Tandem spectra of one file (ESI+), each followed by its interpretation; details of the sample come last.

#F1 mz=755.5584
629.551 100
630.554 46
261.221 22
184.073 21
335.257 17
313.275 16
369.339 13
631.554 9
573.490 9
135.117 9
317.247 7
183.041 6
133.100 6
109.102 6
Ion C43H80O8P+, likely [M+H]+ of C43H79O8P; structure open. Elutes at 10.2 min.
Annotated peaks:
m/z 629.551 C41H73O4+
m/z 335.257 C21H35O3+
m/z 317.247 C21H33O2+
m/z 261.221 C18H29O+
m/z 184.073 C9H12O4+•
m/z 183.041 C5H12O5P+
m/z 135.117 C10H15+
Ranked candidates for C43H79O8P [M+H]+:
0.30 CCC=CCC=CCC=CCCCCCCCC(=O)OC(COC(=O)CCCCCCCCCCCCCCCCCCC)COP(=O)(O)OCC
0.04 CCCCCCC=CCC=CCCCCCCCCCC(=O)OC(COC(=O)CCCCCCCC=CCCCCCCC)COP(=O)(O)OCC
0.66 not listed

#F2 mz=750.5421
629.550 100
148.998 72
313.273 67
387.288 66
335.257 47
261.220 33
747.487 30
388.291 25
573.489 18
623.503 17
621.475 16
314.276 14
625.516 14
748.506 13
Ion formula probably C43H77NO7P+. Elutes at 10.3 min.
Annotated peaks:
m/z 629.550 C41H73O4+
m/z 621.475 C40H63NO4+•
m/z 387.288 C25H39O3+
m/z 335.257 C21H35O3+
m/z 313.273 C19H37O3+
m/z 261.220 C18H29O+

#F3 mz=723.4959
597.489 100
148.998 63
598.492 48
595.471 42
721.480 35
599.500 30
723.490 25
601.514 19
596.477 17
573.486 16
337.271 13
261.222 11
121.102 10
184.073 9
Ion formula probably C39H73NaO8P+. Another ion of the same compound would help confirm this. Elutes at 10.5 min.
Annotated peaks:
m/z 723.490 precursor
m/z 601.514 C37H70NaO4+
m/z 599.500 C37H68NaO4+
m/z 337.271 C19H38NaO3+
m/z 261.222 C18H29O+
m/z 148.998 C2H7NaO4P+
m/z 121.102 C9H13+

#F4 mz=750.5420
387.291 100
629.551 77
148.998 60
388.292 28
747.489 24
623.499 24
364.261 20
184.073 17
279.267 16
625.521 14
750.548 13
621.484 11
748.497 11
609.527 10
Ion formula probably C43H77NO7P+. Class: Glycerophospholipids. Elutes at 10.2 min.
Annotated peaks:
m/z 750.548 precursor
m/z 629.551 C41H73O4+
m/z 623.499 C34H72O7P+
m/z 621.484 C34H70O7P+
m/z 364.261 C18H39NO4P+
m/z 279.267 C19H35O+
m/z 184.073 C5H15NO4P+

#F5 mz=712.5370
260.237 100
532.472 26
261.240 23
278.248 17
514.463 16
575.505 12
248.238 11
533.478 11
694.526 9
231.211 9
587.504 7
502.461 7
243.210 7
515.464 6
A weak lead: HexCer 34:3;O3, C40H73NO9, [M+H]+. Elutes at 9.6 min.
Annotated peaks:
m/z 694.526 C40H72NO8+
m/z 587.504 C38H67O4+
m/z 575.505 C37H67O4+
m/z 532.472 C34H62NO3+
m/z 514.463 C34H60NO2+
m/z 502.461 C33H60NO2+
m/z 278.248 C18H32NO+
m/z 260.237 C18H30N+
m/z 248.238 C17H30N+
m/z 243.210 C18H27+
m/z 231.211 C17H27+

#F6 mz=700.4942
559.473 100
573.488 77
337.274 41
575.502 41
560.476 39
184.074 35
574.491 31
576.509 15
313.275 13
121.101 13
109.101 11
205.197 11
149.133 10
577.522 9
Ion formula probably C38H71NO8P+. A better scan would help confirm this. Elutes at 10.4 min.
Annotated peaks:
m/z 575.502 C37H67O4+
m/z 573.488 C37H65O4+
m/z 559.473 C36H63O4+
m/z 337.274 C21H37O3+
m/z 313.275 C22H35N+•
m/z 184.074 C5H15NO4P+
m/z 149.133 C11H17+
m/z 121.101 C9H13+
m/z 109.101 C8H13+

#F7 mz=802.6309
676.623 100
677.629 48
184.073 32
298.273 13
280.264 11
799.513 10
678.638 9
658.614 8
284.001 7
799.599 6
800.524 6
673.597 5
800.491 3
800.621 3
A weak lead: PC 37:1, C45H88NO8P, [M+H]+. Elutes at 9.4 min.
Annotated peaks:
m/z 678.638 C43H84NO4+
m/z 676.623 C43H82NO4+
m/z 658.614 C43H80NO3+
m/z 298.273 C18H36NO2+
m/z 280.264 C18H34NO+
m/z 184.073 C5H15NO4P+

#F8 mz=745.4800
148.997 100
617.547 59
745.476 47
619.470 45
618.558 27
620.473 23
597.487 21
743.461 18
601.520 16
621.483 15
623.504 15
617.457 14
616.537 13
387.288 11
Ion formula probably C41H71NaO8P+. Elutes at 10.4 min.
Annotated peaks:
m/z 745.476 precursor
m/z 621.483 C39H66NaO4+
m/z 601.520 C39H69O4+
m/z 148.997 C2H7NaO4P+
Ranked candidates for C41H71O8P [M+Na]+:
0.30 CCC=CCC=CCC=CCCCCCCCC(=O)OC(COC(=O)CCCCCCCC=CCC=CCCCCC)COP(=O)(O)OCC
0.05 CCC=CCC=CCC=CCCCCCCCCCC(=O)OC(COC(=O)CCCCCCCC=CCC=CCCC)COP(=O)(O)OCC
0.65 not listed

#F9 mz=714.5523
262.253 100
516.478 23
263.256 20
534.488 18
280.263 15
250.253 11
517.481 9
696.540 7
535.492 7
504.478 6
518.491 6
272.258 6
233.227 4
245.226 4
A weak lead: HexCer 34:2;O3, C40H75NO9, [M+H]+. Elutes at 9.9 min.
Annotated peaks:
m/z 696.540 C40H74NO8+
m/z 534.488 C34H64NO3+
m/z 518.491 C34H64NO2+
m/z 516.478 C34H62NO2+
m/z 504.478 C33H62NO2+
m/z 280.263 C18H34NO+
m/z 272.258 C16H34NO2+
m/z 262.253 C18H32N+
m/z 250.253 C17H32N+
m/z 245.226 C18H29+
m/z 233.227 C17H29+

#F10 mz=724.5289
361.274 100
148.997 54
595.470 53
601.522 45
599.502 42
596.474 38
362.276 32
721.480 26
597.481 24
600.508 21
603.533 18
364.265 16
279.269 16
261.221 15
Ion formula probably C41H75NO7P+. Elutes at 9.5 min.
Annotated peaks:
m/z 603.533 C39H71O4+
m/z 599.502 C39H67O4+
m/z 361.274 C23H37O3+
m/z 261.221 C18H29O+

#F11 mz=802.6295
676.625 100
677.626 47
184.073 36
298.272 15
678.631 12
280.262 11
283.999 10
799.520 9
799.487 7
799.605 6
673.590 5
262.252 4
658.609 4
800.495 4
A weak lead: PC 37:1, C45H88NO8P, [M+H]+. Elutes at 9.4 min.
Annotated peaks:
m/z 676.625 C43H82NO4+
m/z 673.590 C40H82O5P+
m/z 262.252 C18H32N+
m/z 184.073 C5H15NO4P+

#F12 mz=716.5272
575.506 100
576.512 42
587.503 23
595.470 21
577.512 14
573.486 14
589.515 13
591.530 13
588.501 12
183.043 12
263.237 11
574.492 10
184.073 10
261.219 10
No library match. Formula: undetermined. Neutral losses: C2H8NO4P to 575.506. Elutes at 9.3 min.

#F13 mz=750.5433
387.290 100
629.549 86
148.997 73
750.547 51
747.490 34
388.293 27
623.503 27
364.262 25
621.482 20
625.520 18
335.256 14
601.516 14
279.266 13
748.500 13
Ion formula probably C43H77NO7P+. Elutes at 10.2 min.
Annotated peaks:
m/z 750.547 precursor
m/z 629.549 C41H73O4+
m/z 625.520 C41H69O4+
m/z 623.503 C41H67O4+
m/z 601.516 C39H69O4+
m/z 387.290 C25H39O3+

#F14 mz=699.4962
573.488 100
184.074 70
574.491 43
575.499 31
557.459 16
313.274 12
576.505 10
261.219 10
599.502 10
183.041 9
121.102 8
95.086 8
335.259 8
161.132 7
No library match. Formula: undetermined. Small ions: 161.132 C12H17+. Elutes at 9.9 min.

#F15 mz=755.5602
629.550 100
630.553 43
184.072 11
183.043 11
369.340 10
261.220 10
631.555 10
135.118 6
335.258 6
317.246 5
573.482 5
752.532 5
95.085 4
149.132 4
Ion C43H80O8P+, likely [M+H]+ of C43H79O8P; structure open. Elutes at 10.2 min.
Annotated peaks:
m/z 629.550 C41H73O4+
m/z 335.258 C21H35O3+
m/z 317.246 C21H33O2+
m/z 261.220 C18H29O+
m/z 183.043 C12H7O2+
m/z 95.085 C7H11+
Ranked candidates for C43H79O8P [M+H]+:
0.30 CCC=CCC=CCC=CCCCCCCCC(=O)OC(COC(=O)CCCCCCCCCCCCCCCCCCC)COP(=O)(O)OCC
0.04 CCCCCCC=CCC=CCCCCCCCCCC(=O)OC(COC(=O)CCCCCCCC=CCCCCCCC)COP(=O)(O)OCC
0.66 not listed

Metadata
Source given for the study: food metagenome
Acquired on: maXis
Study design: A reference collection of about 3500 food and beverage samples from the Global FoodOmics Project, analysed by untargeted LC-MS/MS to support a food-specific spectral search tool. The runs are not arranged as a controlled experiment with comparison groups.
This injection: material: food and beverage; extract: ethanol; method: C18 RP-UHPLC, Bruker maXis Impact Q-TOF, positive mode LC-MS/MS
Study: Global Foodomics dataset 3500
